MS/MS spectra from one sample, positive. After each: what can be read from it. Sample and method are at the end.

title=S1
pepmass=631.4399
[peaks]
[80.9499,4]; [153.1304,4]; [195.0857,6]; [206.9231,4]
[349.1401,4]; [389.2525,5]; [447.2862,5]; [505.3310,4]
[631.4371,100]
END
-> Ion formula probably C32H64NaO10+. This ion alone may not settle the call. Observed at 8.5 min.

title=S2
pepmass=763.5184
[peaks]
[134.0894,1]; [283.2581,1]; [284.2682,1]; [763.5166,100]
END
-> Ion formula probably C38H76NaO13+. A better scan would help confirm this. Observed at 8.4 min.

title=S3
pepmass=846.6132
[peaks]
[133.0834,7]; [135.0947,7]; [136.1092,5]; [140.0665,5]
[175.1035,8]; [191.0221,5]; [283.2628,100] C18H35O2+; [284.2668,25]
[336.1744,6] C25H22N+; [417.3439,6]; [651.6399,6]; [731.3372,6]
[822.1618,6]
END
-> Ion formula probably C42H88NO15+. This ion alone may not settle the call. (p = 0.82). Observed at 8.4 min.

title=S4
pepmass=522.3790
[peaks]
[86.0958,11] C5H12N+; [132.1012,54] C6H14NO2+; [199.1471,15] C15H19+; [209.1312,30] C16H17+
[211.1468,11] C16H19+; [213.1632,24] C16H21+; [214.1430,25] C11H20NO3+; [225.1636,10] C17H21+
[227.1421,30] C16H19O+; [227.1786,13] C17H23+; [229.1577,10] C16H21O+; [295.2054,9]
[319.2412,50]; [320.2443,12]; [337.2518,100]; [338.2551,26]
[468.3467,67] C30H46NO3+ (3 H2O lost); [469.3493,21]
END
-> Ion formula C30H52NO6+; adduct and structure open. Class: Steroids and steroid derivatives. (p = 1.00). Observed at 5.5 min.

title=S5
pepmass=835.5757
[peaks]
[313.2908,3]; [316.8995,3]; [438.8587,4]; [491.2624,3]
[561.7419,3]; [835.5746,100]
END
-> Ion formula C42H84NaO14+; adduct and structure open. This ion alone may not settle the call. Observed at 9.1 min.

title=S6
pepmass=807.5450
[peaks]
[283.2630,1] C18H35O2+; [284.2604,1]; [807.5436,100] precursor
END
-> Tentatively CCCCCCCCCCCCCCCC(=O)OCCOCCOCCOCCOCCOCCOCCOCCOCCOCCOCCOCCO or a related isomer (C40H80O14, [M+Na]+). Class: Fatty Acyls. This ion alone may not settle the call. (p = 0.67). Observed at 8.4 min.

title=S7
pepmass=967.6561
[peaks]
[222.1383,3]; [311.2933,3] C20H39O2+; [312.3020,2]; [355.3179,2] C22H43O3+
[565.0007,2]; [963.7342,3]; [965.6415,2]; [967.6547,100] precursor
END
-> Likely formula C48H96O17 ([M+Na]+, ion C48H96NaO17+). This ion alone may not settle the call. (p = 0.75). Observed at 9.0 min.

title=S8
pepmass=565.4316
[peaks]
[282.2851,14]; [283.2632,100] C18H35O2+; [284.2697,19]; [310.3127,7]
END
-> Tentatively CCCCCCCCCCCCCCCC(=O)OCCOCCOCCOCCOCCOCCOCCO or a related isomer (C30H60O9, [M+H]+). (p = 0.53). Observed at 8.6 min.
Possible structures for C30H60O9 [M+H]+ (probability): 0.53 CCCCCCCCCCCCCCCC(=O)OCCOCCOCCOCCOCCOCCOCCO; 0.03 CCCCCCCCC(CCCCCC)C(=O)OCCOCCOCCOCCOCCOCCOCCO (in silico); 0.44 other

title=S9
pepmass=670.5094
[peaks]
[283.2628,100] C18H35O2+; [284.2682,11]
END
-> Likely CCCCCCCCCCCCCCCC(=O)OCCOCCOCCOCCOCCOCCOCCOCCOCCO or a close isomer (C34H68O11, [M+NH4]+). Class: Fatty Acyls. (p = 0.70). Observed at 8.5 min.
Possible structures for C34H68O11 [M+NH4]+ (probability): 0.70 CCCCCCCCCCCCCCCC(=O)OCCOCCOCCOCCOCCOCCOCCOCCOCCO; 0.30 other

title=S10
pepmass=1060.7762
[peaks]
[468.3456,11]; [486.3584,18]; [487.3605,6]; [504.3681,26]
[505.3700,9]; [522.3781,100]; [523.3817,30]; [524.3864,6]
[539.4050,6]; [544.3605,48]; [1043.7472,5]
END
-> Ion formula C60H106N3O12+; adduct and structure open. This ion alone may not settle the call. Much of the strong signal is not assigned to this ion. Observed at 5.5 min.

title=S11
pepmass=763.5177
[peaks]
[283.2621,1] C18H35O2+; [284.2695,1]; [763.5168,100] precursor
END
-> Likely CCCCCCCCCCCCCCCC(=O)OCCOCCOCCOCCOCCOCCOCCOCCOCCOCCOCCO or a close isomer (C38H76O13, [M+Na]+). (p = 0.73). Observed at 8.5 min.
Possible structures for C38H76O13 [M+Na]+ (probability): 0.73 CCCCCCCCCCCCCCCC(=O)OCCOCCOCCOCCOCCOCCOCCOCCOCCOCCOCCO; 0.27 other

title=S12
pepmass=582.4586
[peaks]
[95.0848,5] C7H11+; [176.0675,6]; [266.8291,5]; [283.2617,100] C18H35O2+
[284.2683,22]; [296.2581,8] C18H34NO2+; [558.0120,8]
END
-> Ion formula probably C30H64NO9+. This ion alone may not settle the call. (p = 0.71). Observed at 8.6 min.

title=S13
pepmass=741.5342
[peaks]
[133.0862,12] C6H13O3+; [177.1143,6]; [283.2638,100] C18H35O2+; [284.2676,15]
END
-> Likely CCCCCCCCCCCCCCCC(=O)OCCOCCOCCOCCOCCOCCOCCOCCOCCOCCOCCO or a close isomer (C38H76O13, [M+H]+). (p = 0.72). Observed at 8.4 min.
Possible structures for C38H76O13 [M+H]+ (probability): 0.72 CCCCCCCCCCCCCCCC(=O)OCCOCCOCCOCCOCCOCCOCCOCCOCCOCCOCCO; 0.28 other

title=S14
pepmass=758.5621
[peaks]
[133.0877,7]; [177.1125,7] C8H17O4+; [283.2639,100] C18H35O2+; [284.2681,22]
END
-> Likely CCCCCCCCCCCCCCCC(=O)OCCOCCOCCOCCOCCOCCOCCOCCOCCOCCOCCO or a close isomer (C38H76O13, [M+NH4]+). Class: Fatty Acyls. (p = 0.72). Observed at 8.5 min.
Possible structures for C38H76O13 [M+NH4]+ (probability): 0.72 CCCCCCCCCCCCCCCC(=O)OCCOCCOCCOCCOCCOCCOCCOCCOCCOCCOCCO; 0.28 other

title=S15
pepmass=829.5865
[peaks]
[89.0610,5] C4H9O2+; [133.0850,16] C6H13O3+; [281.2442,5] C18H33O2+; [283.2631,100] C18H35O2+
[284.2679,15]; [327.2906,5] C20H39O3+
END
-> Tentatively CCCCCCCCCCCCCCCC(=O)OCCOCCOCCOCCOCCOCCOCCOCCOCCOCCOCCOCCOCCO or a related isomer (C42H84O15, [M+H]+). (p = 0.63). Observed at 8.4 min.
Possible structures for C42H84O15 [M+H]+ (probability): 0.63 CCCCCCCCCCCCCCCC(=O)OCCOCCOCCOCCOCCOCCOCCOCCOCCOCCOCCOCCOCCO; 0.37 other

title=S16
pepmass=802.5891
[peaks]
[89.0595,5] C4H9O2+; [221.1356,4] C10H21O5+; [283.2614,100] C18H35O2+; [284.2639,25]
[415.3320,5] C31H43+
END
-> Likely CCCCCCCCCCCCCCCC(=O)OCCOCCOCCOCCOCCOCCOCCOCCOCCOCCOCCOCCO or a close isomer (C40H80O14, [M+NH4]+). Class: Fatty Acyls. (p = 0.71). Observed at 8.4 min.
Possible structures for C40H80O14 [M+NH4]+ (probability): 0.71 CCCCCCCCCCCCCCCC(=O)OCCOCCOCCOCCOCCOCCOCCOCCOCCOCCOCCOCCO; 0.29 other

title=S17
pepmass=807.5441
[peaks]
[284.2675,2]; [679.4297,2] C32H64NaO13+; [807.5465,100] precursor
END
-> Tentatively CCCCCCCCCCCCCCCC(=O)OCCOCCOCCOCCOCCOCCOCCOCCOCCOCCOCCOCCO or a related isomer (C40H80O14, [M+Na]+). Class: Fatty Acyls. This ion alone may not settle the call. (p = 0.67). Observed at 8.4 min.

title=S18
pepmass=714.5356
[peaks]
[133.0853,6] C6H13O3+; [283.2633,100] C18H35O2+; [284.2675,18]
END
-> Likely CCCCCCCCCCCCCCCC(=O)OCCOCCOCCOCCOCCOCCOCCOCCOCCOCCO or a close isomer (C36H72O12, [M+NH4]+). Class: Fatty Acyls. (p = 0.73). Observed at 8.5 min.
Possible structures for C36H72O12 [M+NH4]+ (probability): 0.73 CCCCCCCCCCCCCCCC(=O)OCCOCCOCCOCCOCCOCCOCCOCCOCCOCCO; 0.27 other

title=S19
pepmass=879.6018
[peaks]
[311.2959,1] C20H39O2+; [312.2964,1]; [879.6027,100] precursor
END
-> Ion formula probably C44H88NaO15+. This ion alone may not settle the call. (p = 0.72). Observed at 9.1 min.

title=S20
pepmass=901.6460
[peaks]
[131.0701,6] C6H11O3+; [133.0870,7] C6H13O3+; [177.1133,19] C8H17O4+; [286.0453,4]
[311.2955,100] C20H39O2+; [312.2985,17]; [355.3185,8] C22H43O3+; [399.3572,7] C28H47O+
END
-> Ion formula probably C46H93O16+. (p = 0.62). Observed at 9.1 min.
Possible structures for C46H92O16 [M+H]+ (probability): 0.49 CCCCCCCCCCCCCCCCCC(=O)OCCOCCOCCOCCOCCOCCOCCOCCOCCOCCOCCOCCOCCOCCO; 0.51 other

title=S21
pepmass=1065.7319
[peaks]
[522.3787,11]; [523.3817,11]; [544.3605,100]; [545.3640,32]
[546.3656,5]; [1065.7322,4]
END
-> Ion formula C60H102N2NaO12+; adduct and structure open. Much of the strong signal is not assigned to this ion. Observed at 5.5 min.

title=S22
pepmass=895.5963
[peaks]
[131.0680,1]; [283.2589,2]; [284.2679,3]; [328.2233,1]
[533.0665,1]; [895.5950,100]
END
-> Ion formula probably C44H88NaO16+. A better scan would help confirm this. Observed at 8.3 min.

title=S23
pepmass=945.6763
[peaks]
[133.0861,7] C6H13O3+; [134.0932,5]; [161.1199,8]; [177.1094,9]
[178.1145,12]; [218.9215,6]; [219.1161,5] C17H15+; [311.2947,100] C20H39O2+
[312.2970,13]; [355.3224,9] C22H43O3+
END
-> Ion formula probably C48H97O17+. (p = 0.80). Observed at 9.0 min.

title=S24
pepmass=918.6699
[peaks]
[89.0572,10]; [90.0634,12]; [133.0847,36] C6H13O3+; [134.0867,10]
[177.0985,12]; [283.1707,12] C19H23O2+; [311.2933,100] C20H39O2+; [312.3020,54]
[356.3210,13]; [367.9644,13]; [443.3789,19]; [509.6845,10]
[650.7713,13]; [918.6658,14] precursor
END
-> Tentatively CCCCCCCCCCCCCCCCCC(=O)OCCOCCOCCOCCOCCOCCOCCOCCOCCOCCOCCOCCOCCOCCO or a related isomer (C46H92O16, [M+NH4]+). A better scan would help confirm this. (p = 0.65). Observed at 9.1 min.
Possible structures for C46H92O16 [M+NH4]+ (probability): 0.65 CCCCCCCCCCCCCCCCCC(=O)OCCOCCOCCOCCOCCOCCOCCOCCOCCOCCOCCOCCOCCOCCO; 0.35 other

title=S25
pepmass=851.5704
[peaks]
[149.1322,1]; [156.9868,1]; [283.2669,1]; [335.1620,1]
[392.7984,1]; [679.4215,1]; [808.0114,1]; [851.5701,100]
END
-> Ion formula probably C42H84NaO15+. This ion alone may not settle the call. Observed at 8.4 min.

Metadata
Mass spectrometer: maXis
Treatment: Leucochoic acid
Setting: bioreactor
Time: 1 h
Dataset: Bile Acid Bioreactor Samples
Repository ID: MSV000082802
